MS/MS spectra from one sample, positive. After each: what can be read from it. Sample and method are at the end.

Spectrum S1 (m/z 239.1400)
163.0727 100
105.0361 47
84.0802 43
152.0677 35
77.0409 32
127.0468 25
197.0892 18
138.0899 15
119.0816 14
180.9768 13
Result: Small ions: 119.0816 C4H11N2O2+, 84.0802 C5H10N+. Often a marker: 84.0802 (lysine or pipecolate immonium); isomers are possible. No confident formula. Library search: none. Eluted at 17.2 min.

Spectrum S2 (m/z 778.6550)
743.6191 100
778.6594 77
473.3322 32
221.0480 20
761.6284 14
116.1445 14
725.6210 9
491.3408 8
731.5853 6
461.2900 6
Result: Precursor loses NH3 to 761.6284, H2O + NH3 to 743.6191. Small ions: 116.1445 C7H18N+. No confident formula. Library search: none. Eluted at 15.9 min.

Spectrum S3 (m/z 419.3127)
149.0229 100 C8H5O3+
419.3136 97 precursor
358.9431 15
71.0880 12
89.1160 12
298.9983 10
88.1111 10
375.0154 10
318.1824 10
253.1741 9
Result: Ion formula probably C26H43O4+. Likely class: Benzene and substituted derivatives. Eluted at 17.4 min.
Chance of each structure for C26H42O4 [M+H]+: Diisononyl phthalate, CC(C)CCCCCCOC(=O)c1ccccc1C(=O)OCCCCCCC(C)C 0.14; something else 0.86

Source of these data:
Sample origin: Homo sapiens
Sample metadata: material: white adipose tissue; dose: 1 uM; time: 7 days; method: positive ion mode
Study: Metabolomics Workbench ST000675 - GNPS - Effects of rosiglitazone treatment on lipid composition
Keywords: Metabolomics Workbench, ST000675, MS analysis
